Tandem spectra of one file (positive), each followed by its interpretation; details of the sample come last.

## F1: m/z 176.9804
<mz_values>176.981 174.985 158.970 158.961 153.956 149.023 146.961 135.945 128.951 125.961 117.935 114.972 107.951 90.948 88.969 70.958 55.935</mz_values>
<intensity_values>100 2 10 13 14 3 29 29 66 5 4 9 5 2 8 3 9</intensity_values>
Likely inorganic or metal-containing ion. Eluted at 2.5 min.

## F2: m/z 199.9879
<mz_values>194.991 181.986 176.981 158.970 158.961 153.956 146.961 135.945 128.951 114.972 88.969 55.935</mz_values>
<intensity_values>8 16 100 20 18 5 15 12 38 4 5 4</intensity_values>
Likely inorganic or metal-containing ion. Eluted at 2.5 min.

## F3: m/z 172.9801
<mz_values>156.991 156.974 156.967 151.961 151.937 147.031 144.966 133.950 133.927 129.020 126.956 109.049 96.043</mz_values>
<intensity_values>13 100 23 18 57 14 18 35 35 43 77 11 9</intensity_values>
Likely inorganic or metal-containing ion. Eluted at 2.5 min.

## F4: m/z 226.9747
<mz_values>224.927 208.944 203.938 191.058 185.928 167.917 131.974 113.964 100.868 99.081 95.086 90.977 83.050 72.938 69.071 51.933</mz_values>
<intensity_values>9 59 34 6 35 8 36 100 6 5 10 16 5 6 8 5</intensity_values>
Likely inorganic or metal-containing ion. Eluted at 2.5 min.

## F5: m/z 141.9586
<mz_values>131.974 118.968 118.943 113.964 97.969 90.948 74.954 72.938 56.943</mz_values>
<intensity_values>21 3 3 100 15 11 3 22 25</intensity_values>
Likely inorganic or metal-containing ion. Eluted at 2.5 min.

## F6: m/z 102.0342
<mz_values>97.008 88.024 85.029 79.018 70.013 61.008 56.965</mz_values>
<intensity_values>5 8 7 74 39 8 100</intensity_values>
Unassigned. Eluted at 2.5 min.

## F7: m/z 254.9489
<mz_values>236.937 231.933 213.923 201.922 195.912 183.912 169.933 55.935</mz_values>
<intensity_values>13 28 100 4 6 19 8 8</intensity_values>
Likely inorganic or metal-containing ion. Eluted at 2.5 min.

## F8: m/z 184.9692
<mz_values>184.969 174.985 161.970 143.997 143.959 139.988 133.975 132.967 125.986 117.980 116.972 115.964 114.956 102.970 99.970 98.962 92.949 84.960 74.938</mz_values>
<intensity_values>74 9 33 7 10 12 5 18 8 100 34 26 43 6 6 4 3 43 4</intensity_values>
Likely inorganic or metal-containing ion. Eluted at 2.5 min.

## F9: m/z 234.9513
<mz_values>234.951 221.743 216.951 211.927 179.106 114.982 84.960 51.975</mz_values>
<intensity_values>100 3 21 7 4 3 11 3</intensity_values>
Likely inorganic or metal-containing ion. Eluted at 2.6 min.

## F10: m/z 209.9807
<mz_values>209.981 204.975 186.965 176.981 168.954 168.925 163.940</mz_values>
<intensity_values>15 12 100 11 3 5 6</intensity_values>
Likely inorganic or metal-containing ion. Eluted at 2.6 min.

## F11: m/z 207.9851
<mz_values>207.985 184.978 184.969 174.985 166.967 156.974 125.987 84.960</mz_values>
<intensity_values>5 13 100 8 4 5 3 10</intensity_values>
Likely inorganic or metal-containing ion. Eluted at 2.6 min.

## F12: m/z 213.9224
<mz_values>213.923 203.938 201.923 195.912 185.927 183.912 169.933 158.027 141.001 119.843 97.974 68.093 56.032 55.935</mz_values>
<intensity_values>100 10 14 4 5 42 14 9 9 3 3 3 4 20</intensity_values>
Likely inorganic or metal-containing ion. Eluted at 2.6 min.

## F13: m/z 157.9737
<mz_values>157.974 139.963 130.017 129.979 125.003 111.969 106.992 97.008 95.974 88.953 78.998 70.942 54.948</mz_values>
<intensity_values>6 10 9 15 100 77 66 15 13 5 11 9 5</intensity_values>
Precursor loses H2O to 139.963, CO to 129.979, CH2O2 to 111.969. Eluted at 2.6 min.

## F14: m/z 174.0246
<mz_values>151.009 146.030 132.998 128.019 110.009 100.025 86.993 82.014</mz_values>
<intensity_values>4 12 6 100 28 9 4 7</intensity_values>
Probably not a sample metabolite as such: magnesium adduct ion, MgC4H8NO5+. Eluted at 2.6 min.

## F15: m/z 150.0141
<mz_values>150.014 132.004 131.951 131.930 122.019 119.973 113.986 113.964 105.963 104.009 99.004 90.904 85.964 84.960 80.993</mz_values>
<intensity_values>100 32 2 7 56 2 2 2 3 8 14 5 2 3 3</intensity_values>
Precursor loses H2O to 132.004, CO to 122.019, CH2O2 to 104.009. Eluted at 2.6 min.

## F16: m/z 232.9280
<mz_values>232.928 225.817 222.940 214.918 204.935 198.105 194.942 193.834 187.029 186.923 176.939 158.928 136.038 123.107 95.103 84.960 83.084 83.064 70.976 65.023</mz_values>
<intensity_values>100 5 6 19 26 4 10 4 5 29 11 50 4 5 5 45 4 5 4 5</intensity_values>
Likely inorganic or metal-containing ion. Eluted at 2.6 min.

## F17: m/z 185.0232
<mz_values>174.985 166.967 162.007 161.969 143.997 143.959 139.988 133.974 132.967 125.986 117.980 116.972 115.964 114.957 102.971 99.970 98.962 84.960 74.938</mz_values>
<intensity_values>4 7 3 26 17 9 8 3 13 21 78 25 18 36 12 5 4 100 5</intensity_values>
Likely inorganic or metal-containing ion. Eluted at 2.6 min.

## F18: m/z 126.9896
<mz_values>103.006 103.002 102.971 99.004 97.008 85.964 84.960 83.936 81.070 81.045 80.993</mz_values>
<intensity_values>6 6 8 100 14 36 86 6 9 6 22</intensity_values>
Likely inorganic or metal-containing ion. This scan alone may not settle the call. Eluted at 2.6 min.

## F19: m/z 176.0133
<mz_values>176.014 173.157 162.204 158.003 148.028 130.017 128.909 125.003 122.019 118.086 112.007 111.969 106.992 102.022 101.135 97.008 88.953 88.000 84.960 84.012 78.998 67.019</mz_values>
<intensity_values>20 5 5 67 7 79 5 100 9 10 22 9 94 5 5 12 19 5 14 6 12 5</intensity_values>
Probably not a sample metabolite as such: calcium adduct ion, CaC6H6N3O+. This scan alone may not settle the call. Eluted at 2.6 min.

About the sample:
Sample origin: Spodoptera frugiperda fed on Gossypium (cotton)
Instrument: Q Exactive
Preparation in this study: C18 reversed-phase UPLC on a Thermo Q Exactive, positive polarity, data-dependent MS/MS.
Material: larval faeces
Method: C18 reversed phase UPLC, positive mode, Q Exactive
Project: Massive Cotton pos gutcontent faeces
Accession: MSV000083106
